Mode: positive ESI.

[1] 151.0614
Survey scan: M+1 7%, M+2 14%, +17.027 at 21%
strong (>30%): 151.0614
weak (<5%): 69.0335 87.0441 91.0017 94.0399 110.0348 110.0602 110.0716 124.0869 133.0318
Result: Best ion formula, uncertain: C6H7N4O+. The call may need more than this one scan. Elutes at 104 s. Energy setting: 35.

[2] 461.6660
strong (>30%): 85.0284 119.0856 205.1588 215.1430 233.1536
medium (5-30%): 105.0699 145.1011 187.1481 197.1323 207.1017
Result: Small ions: 145.1011 C11H13+, 119.0856 C9H11+, 105.0699 C8H9+, 85.0284 C4H5O2+. Elutes at 400 s. Energy setting: 35.

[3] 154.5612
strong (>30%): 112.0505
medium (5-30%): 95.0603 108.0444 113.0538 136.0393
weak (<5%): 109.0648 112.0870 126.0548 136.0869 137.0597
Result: No annotation. Elutes at 223 s. Energy setting: 35.

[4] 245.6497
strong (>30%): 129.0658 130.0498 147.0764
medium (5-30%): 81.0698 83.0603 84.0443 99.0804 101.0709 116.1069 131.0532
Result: No annotation. Elutes at 341 s. Energy setting: 35.

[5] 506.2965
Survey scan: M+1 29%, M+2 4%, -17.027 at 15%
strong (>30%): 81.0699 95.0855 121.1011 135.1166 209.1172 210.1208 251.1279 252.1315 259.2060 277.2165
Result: Composition C24H44NO10+; not identified further. This scan alone may not settle the call. Confidence 0.93. Elutes at 453 s. Energy setting: 35.

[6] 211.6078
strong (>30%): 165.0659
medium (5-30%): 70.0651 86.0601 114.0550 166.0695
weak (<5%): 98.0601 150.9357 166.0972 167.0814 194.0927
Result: Unassigned. Elutes at 182 s. Energy setting: 35.

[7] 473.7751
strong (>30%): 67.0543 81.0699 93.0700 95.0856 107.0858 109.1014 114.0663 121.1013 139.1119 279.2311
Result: Small ions: 121.1013 C9H13+, 114.0663 C4H8N3O+, 95.0856 C7H11+, 81.0699 C6H9+, 67.0543 C5H7+. Elutes at 469 s. Energy setting: 35.

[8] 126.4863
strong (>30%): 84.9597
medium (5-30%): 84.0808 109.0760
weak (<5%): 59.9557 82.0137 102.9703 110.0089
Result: Unassigned. Elutes at 43 s. Energy setting: 35.

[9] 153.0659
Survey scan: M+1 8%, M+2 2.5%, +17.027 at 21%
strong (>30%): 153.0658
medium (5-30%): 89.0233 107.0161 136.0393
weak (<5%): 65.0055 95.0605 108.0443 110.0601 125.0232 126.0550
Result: Mass differences fit NH3 to 136.0393, HCN to 126.0550, HNCO to 110.0601, CH3NO to 108.0443. [M+H]+ of C7H8N2O2; best candidate, uncertain: N1-Methyl-2-pyridone-5-carboxamide, Cn1cc(C(N)=O)ccc1=O. Confidence 0.52. Elutes at 177 s. Energy setting: 35.
Ranked candidates for C7H8N2O2 [M+H]+: N1-Methyl-2-pyridone-5-carboxamide, Cn1cc(C(N)=O)ccc1=O, p=52% | N1-Methyl-4-pyridone-3-carboxamide, Cn1ccc(=O)c(C(N)=O)c1, p=4% | something else, p=44%

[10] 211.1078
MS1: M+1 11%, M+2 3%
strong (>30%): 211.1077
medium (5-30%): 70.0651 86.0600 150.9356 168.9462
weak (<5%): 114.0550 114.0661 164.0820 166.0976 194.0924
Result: Ion C10H15N2O3+, likely [M+H]+ of C10H14N2O3; structure open. Elutes at 29 s. Energy setting: 35.

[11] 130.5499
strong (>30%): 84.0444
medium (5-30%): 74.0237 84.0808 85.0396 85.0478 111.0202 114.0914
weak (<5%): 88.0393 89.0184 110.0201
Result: No annotation. Elutes at 518 s. Energy setting: 35.

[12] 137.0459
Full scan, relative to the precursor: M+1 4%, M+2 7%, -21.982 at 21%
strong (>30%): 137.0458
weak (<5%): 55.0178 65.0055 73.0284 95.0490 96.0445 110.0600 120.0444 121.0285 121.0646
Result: Composition C5H5N4O+; not identified further. This scan alone may not settle the call. Elutes at 226 s. Energy setting: 35.

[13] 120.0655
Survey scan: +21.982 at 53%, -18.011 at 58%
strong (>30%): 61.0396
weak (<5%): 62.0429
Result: Best ion formula, uncertain: C4H10NO3+. Much of the strong signal is not assigned to this ion. Elutes at 91 s. Energy setting: 35.

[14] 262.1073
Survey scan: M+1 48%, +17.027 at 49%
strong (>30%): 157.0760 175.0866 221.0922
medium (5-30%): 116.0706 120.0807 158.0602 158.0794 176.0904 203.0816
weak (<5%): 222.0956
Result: Small ions: 157.0760 C10H9N2+, 120.0807 C8H10N+, 116.0706 C5H10NO2+. Elutes at 326 s. Energy setting: 35.

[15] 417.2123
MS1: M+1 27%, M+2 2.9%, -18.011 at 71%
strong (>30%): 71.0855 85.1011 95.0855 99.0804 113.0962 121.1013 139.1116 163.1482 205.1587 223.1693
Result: Ion C20H33O9+, likely [M+H]+ of C20H32O9; structure open. Confidence 0.78. Elutes at 423 s. Energy setting: 35.

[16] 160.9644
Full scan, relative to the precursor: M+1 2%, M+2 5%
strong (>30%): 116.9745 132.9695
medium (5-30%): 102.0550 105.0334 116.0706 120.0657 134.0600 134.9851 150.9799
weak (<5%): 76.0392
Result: Mass differences fit CO to 132.9695, CO2 to 116.9745. Elutes at 3 s. Energy setting: 35.

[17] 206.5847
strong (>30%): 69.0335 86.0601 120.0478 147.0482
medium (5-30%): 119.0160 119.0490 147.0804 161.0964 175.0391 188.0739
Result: Not annotated. Elutes at 308 s. Energy setting: 35.

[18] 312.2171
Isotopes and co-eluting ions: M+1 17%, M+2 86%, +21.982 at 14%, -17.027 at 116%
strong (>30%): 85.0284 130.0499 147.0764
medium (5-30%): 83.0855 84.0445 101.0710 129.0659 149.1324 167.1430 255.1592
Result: Fragment formulas: 167.1430 C11H19O+, 130.0499 C5H8NO3+, 85.0284 C4H5O2+, 83.0855 C6H11+. Best ion formula, uncertain: C17H30NO4+. Confidence 0.90. Elutes at 463 s. Energy setting: 35.

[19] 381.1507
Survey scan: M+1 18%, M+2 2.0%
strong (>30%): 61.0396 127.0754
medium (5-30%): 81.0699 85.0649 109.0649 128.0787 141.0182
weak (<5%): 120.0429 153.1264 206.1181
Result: Tentative formulas, best first: C14H25N2O10+ (73% of fragment height). Top candidate: [M+H]+ of C14H24N2O10. Assuming C14H25N2O10+: fragments: 127.0754 C7H11O2+, 109.0649 C7H9O+, 85.0649 C5H9O+, 81.0699 C6H9+. Elutes at 292 s. Energy setting: 35.

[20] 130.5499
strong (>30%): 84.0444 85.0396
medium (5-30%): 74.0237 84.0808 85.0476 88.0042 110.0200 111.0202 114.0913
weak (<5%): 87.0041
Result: Unassigned. Elutes at 549 s. Energy setting: 35.

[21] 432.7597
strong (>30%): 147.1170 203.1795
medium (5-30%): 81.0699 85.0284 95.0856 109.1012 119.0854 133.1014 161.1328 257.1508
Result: Small ions: 147.1170 C11H15+, 119.0854 C9H11+, 95.0856 C7H11+, 85.0284 C4H5O2+, 81.0699 C6H9+. Elutes at 464 s. Energy setting: 35.

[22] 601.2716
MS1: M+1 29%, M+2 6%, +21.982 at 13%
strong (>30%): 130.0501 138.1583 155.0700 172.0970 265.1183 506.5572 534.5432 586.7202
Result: Ion C26H41N4O12+, likely [2M+H]+ of C13H20N2O6; structure open. Class: Carboxylic acids and derivatives. Another ion of the same compound would help confirm this. Confidence 0.87. Elutes at 278 s. Energy setting: 35.

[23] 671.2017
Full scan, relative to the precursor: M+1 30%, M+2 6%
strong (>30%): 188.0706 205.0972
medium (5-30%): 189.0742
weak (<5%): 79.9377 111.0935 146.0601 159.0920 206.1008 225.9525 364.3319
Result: Tentative formulas, best first: C31H35N4O11S+ (79% of fragment height). Elutes at 274 s. Energy setting: 35.

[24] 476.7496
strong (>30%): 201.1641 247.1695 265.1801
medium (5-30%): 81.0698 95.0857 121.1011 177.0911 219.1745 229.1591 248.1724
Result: Small ions: 121.1011 C9H13+, 95.0857 C7H11+, 81.0698 C6H9+. Elutes at 467 s. Energy setting: 35.

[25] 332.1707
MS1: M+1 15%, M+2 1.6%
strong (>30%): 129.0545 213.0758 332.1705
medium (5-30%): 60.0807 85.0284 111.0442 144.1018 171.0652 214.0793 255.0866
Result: Probably CAR 8:2;O3, C15H25NO7, as [M+H]+. Confidence 0.73. Elutes at 264 s. Energy setting: 35.

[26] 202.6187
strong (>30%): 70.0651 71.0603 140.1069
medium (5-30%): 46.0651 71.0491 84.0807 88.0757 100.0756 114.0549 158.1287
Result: No confident match or formula. Elutes at 76 s. Energy setting: 35.

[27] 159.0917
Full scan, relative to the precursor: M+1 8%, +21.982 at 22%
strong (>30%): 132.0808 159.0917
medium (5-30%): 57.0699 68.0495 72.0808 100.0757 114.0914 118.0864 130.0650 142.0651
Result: Mass differences fit NH3 to 142.0651, HCN to 132.0808. Fragment formulas: 132.0808 C9H10N+, 130.0650 C9H8N+. Ion C10H11N2+, likely [M+H]+ of C10H10N2; structure open. Confidence 0.72. Elutes at 275 s. Energy setting: 35.

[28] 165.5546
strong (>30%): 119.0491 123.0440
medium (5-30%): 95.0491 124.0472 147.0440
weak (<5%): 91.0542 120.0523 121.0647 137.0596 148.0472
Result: No annotation. Elutes at 84 s. Energy setting: 35.

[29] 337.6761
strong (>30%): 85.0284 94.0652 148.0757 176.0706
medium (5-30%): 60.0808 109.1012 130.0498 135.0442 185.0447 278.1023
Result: Small ions: 130.0498 C5H8NO3+, 109.1012 C8H13+, 94.0652 C6H8N+, 85.0284 C4H5O2+, 60.0808 C3H10N+. Commonly read as 85.0284 (the acylcarnitine marker), though other structures fit. Elutes at 368 s. Energy setting: 35.

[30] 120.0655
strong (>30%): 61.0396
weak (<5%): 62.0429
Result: Best ion formula, uncertain: C4H10NO3+. Much of the strong signal is not assigned to this ion. The spectrum may be mixed. Elutes at 161 s. Energy setting: 35.

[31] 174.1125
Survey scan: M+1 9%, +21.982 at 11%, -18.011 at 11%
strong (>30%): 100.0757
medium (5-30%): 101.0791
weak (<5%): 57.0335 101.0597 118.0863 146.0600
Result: Ion C8H16NO3+, likely [M+H]+ of C8H15NO3; structure open. Confidence 0.84. Elutes at 265 s. Energy setting: 35.

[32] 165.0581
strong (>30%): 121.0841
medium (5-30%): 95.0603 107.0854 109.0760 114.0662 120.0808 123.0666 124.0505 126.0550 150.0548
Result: Unassigned. The spectrum may be mixed. Elutes at 158 s. Energy setting: 35.

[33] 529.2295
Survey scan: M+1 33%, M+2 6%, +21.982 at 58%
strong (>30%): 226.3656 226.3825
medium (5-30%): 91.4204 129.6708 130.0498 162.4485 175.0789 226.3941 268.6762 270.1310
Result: Composition C26H33N4O8+; not identified further. Another ion of the same compound would help confirm this. Much of the strong signal is not assigned to this ion. Elutes at 319 s. Energy setting: 35.

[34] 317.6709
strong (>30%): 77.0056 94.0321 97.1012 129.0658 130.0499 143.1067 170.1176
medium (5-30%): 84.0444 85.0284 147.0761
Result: Small ions: 97.1012 C7H13+, 85.0284 C4H5O2+, 84.0444 C4H6NO+. Commonly read as 84.0444 (glutamate or glutamine fragment), though other structures fit. Elutes at 341 s. Energy setting: 35.

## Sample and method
Mass spectrometer: Thermo Orbitrap Exploris 480
Preparation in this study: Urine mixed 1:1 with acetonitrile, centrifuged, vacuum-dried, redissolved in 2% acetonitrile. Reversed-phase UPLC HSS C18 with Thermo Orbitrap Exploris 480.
Sample: run type: pooled QC; material: Urine; sample source: Solvent Mixture; chromatography: Reversed phase; ACQUITY UPLC HSS C18 (100 x 2.1mm,1.8um)
Dataset: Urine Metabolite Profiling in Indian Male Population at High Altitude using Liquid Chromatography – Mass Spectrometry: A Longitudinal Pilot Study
